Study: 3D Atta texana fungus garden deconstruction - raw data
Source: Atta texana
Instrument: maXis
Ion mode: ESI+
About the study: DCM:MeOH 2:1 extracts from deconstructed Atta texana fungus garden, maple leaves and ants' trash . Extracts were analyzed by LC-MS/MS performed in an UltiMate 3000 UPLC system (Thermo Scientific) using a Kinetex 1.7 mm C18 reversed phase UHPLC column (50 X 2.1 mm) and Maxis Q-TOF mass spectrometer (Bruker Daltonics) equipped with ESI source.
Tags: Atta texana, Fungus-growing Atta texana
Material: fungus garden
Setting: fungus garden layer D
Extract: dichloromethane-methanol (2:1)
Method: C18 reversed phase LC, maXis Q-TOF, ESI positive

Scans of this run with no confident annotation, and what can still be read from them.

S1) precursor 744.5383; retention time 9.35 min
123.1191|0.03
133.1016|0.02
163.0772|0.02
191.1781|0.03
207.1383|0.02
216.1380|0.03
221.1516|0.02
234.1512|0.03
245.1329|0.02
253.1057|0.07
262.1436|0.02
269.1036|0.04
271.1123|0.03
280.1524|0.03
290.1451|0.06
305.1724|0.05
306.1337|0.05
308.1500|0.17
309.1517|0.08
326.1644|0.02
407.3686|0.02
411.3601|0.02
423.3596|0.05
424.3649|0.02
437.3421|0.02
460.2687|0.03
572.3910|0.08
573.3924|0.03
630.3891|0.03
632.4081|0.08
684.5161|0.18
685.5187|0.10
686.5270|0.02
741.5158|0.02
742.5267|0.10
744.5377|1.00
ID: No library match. Formula: undetermined. Neutral losses: C2H4O2 to 684.5161.

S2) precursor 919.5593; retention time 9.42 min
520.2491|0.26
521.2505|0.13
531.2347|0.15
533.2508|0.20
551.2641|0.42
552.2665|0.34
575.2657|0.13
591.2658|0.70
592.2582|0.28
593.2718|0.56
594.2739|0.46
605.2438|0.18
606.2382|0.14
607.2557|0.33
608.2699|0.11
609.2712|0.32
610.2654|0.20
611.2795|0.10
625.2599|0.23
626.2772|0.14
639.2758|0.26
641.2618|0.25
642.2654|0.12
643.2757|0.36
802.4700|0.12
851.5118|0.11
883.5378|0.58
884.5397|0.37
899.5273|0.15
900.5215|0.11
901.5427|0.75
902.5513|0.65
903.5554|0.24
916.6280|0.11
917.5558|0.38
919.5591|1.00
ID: Likely formula C55H74N4O8 ([M+H]+, ion C55H75N4O8+). A better scan would help confirm this.
Annotated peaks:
- 520.2491 C34H34NO4+
- 521.2505 C31H37O7+
- 531.2347 C32H35O7+
- 533.2508 C32H37O7+
- 552.2665 C39H36O3+•
- 592.2582 C36H36N2O6+•
- 593.2718 C32H39N3O8+•
- 594.2739 C36H38N2O6+•
- 606.2382 C36H34N2O7+•
- 607.2557 C35H35N4O6+
- 609.2712 C35H37N4O6+
- 610.2654 C36H38N2O7+•
- 626.2772 C37H40NO8+
- 641.2618 C35H37N4O8+
- 643.2757 C35H39N4O8+
- 851.5118 C54H67N4O5+ loss of CH8O3
- 883.5378 C55H71N4O6+ loss of 2 H2O
- 884.5397 C55H72N4O6+•
- 901.5427 C55H73N4O7+ loss of H2O
- 902.5513 C55H74N4O7+•

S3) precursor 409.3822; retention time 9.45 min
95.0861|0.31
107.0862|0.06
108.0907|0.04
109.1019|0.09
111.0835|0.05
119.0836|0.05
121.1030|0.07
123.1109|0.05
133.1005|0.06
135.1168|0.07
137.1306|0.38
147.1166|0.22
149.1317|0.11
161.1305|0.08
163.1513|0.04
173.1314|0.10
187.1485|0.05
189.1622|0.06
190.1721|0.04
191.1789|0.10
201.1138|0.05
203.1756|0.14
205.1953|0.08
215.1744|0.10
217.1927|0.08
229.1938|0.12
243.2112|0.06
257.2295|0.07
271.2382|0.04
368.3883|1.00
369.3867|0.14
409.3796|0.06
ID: Ion formula C30H49+; adduct and structure open. Much of the strong signal is not assigned to this ion.

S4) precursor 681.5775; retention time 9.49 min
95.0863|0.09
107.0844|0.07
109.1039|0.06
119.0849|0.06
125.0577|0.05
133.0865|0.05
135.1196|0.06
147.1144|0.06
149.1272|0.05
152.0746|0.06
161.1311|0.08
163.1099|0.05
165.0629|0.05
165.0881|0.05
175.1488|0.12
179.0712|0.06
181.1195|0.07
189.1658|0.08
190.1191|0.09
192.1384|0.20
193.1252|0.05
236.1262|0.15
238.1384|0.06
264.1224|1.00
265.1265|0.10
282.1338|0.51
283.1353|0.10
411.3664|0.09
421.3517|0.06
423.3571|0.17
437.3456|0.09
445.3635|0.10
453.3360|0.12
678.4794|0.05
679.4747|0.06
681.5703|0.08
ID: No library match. Formula: undetermined. By mass alone: 119.0849 C9H11+, 95.0863 C7H11+.

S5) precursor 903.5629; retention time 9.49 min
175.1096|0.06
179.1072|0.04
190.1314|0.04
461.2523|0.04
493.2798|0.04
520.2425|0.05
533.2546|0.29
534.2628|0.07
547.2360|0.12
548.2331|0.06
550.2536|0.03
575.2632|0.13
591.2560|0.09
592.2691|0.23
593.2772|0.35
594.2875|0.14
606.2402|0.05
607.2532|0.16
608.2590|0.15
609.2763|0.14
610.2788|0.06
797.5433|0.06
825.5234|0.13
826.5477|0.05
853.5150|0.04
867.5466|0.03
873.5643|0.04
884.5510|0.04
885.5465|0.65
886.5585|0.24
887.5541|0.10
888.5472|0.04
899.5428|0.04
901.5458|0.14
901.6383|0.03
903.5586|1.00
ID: Likely formula C55H74N4O7 ([M+H]+, ion C55H75N4O7+). Class: Tetrapyrroles and derivatives.
Annotated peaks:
- 179.1072 C11H15O2+
- 493.2798 C28H37N4O4+
- 520.2425 C29H34N3O6+
- 534.2628 C35H36NO4+
- 547.2360 C33H31N4O4+
- 550.2536 C30H36N3O7+
- 575.2632 C35H35N4O4+
- 592.2691 C37H38NO6+
- 593.2772 C35H37N4O5+
- 594.2875 C37H40NO6+
- 607.2532 C35H35N4O6+
- 825.5234 C54H69N2O5+ loss of CH6N2O2
- 886.5585 C55H74N4O6+•
- 903.5586 C55H75N4O7+ (precursor)

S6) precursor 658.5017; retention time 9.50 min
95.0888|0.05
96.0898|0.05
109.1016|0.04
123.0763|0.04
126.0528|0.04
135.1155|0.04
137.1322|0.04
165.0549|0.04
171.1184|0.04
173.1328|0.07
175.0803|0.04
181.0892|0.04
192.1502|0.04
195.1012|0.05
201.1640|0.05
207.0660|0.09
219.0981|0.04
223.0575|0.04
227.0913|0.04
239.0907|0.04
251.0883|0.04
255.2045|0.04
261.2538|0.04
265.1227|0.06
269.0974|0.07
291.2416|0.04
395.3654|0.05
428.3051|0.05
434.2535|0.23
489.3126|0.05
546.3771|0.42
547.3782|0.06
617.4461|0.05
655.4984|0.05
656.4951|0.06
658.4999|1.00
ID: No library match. Formula: undetermined. By mass alone: 173.1328 C13H17+, 137.1322 C10H17+, 109.1016 C8H13+.

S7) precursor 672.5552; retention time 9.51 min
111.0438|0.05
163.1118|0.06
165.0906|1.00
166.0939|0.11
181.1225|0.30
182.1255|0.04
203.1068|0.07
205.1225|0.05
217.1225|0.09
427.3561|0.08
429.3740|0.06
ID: Best ion formula, uncertain: C42H74NO5+. A better scan would help confirm this.
Annotated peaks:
- 111.0438 C6H7O2+
- 163.1118 C11H15O+
- 165.0906 C10H13O2+
- 181.1225 C11H17O2+
- 203.1068 C13H15O2+
- 205.1225 C13H17O2+
- 217.1225 C14H17O2+
- 427.3561 C29H47O2+
- 429.3740 C29H49O2+

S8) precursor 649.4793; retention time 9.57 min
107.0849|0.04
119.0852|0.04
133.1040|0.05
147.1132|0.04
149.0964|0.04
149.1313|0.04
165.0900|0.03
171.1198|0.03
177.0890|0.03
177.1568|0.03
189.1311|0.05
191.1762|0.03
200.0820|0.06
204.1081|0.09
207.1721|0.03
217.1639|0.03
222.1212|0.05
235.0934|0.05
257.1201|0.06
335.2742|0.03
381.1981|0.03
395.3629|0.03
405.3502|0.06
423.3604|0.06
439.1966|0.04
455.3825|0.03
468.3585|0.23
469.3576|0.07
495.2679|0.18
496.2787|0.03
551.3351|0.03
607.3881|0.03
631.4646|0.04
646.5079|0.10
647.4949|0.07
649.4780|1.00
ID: Best ion formula, uncertain: C40H66NaO5+. Another ion of the same compound would help confirm this.
